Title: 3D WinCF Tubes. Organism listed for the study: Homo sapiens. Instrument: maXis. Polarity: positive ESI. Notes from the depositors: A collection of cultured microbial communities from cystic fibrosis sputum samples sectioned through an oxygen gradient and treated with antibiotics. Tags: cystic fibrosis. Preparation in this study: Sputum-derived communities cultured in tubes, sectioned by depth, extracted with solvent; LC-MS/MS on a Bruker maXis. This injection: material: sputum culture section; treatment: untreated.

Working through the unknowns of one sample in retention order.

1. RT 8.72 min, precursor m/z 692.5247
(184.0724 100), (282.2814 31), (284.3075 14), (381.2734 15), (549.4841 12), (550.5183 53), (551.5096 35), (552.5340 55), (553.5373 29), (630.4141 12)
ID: Best ion formula, uncertain: C37H75NO8P+. Estimated probability 0.62.
Annotated peaks: 381.2734: C19H42O5P+; 549.4841: C35H65O4+ (loss of C2H10NO4P); 550.5183: C35H68NO3+ (loss of C2H7O5P); 552.5340: C35H70NO3+ (loss of C2H5O5P)

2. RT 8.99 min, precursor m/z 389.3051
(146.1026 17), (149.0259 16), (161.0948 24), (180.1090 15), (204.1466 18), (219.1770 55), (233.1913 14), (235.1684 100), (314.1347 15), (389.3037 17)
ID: Best ion formula, uncertain: C25H41O3+. Some main peaks are unassigned, so the spectrum may be mixed.

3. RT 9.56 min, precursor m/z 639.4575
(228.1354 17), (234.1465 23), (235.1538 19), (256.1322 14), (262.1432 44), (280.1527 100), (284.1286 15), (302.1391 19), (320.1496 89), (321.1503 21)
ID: Ranked ion formulas (unconfirmed): C35H63N2O8+ 0.11.

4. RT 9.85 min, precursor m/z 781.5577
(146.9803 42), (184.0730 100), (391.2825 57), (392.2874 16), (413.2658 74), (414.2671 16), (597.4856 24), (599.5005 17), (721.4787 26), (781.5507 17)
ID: Best ion formula, uncertain: C44H79NO8P+. The selected precursor is its M+1 isotope peak. Estimated probability 0.66.

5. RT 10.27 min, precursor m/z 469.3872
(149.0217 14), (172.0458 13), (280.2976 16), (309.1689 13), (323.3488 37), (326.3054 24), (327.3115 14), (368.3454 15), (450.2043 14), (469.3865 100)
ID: Unknown.

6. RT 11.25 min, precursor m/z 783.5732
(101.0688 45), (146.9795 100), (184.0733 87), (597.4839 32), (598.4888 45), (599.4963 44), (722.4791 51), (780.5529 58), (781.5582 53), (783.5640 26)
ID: Best ion formula, uncertain: C44H81NO8P+. The selected precursor is its M+1 isotope peak.

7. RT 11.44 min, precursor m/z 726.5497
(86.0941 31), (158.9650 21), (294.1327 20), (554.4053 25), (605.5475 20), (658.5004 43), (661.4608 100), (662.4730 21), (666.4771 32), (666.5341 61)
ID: Best ion formula, uncertain: C41H76NO9+.

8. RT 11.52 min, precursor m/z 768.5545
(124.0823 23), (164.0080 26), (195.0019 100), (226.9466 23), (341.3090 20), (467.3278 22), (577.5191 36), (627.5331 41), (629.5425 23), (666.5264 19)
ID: Best ion formula, uncertain: C43H79NO8P+. Likely class: Glycerophospholipids. Estimated probability 0.75.
Annotated peaks: 467.3278: C27H48O4P+; 577.5191: C37H69O4+ (loss of C6H10NO4P); 627.5331: C41H71O4+ (loss of C2H8NO4P)

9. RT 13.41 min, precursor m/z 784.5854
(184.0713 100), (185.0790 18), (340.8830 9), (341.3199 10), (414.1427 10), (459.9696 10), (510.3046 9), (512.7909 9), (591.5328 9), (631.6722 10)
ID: Ion C44H83NO8P+, likely [M+H]+ of C44H82NO8P; structure open. Estimated probability 0.77.
Annotated peaks: 185.0790: C9H13O4+; 341.3199: C25H41+; 591.5328: C38H71O4+ (loss of C6H12NO4P)
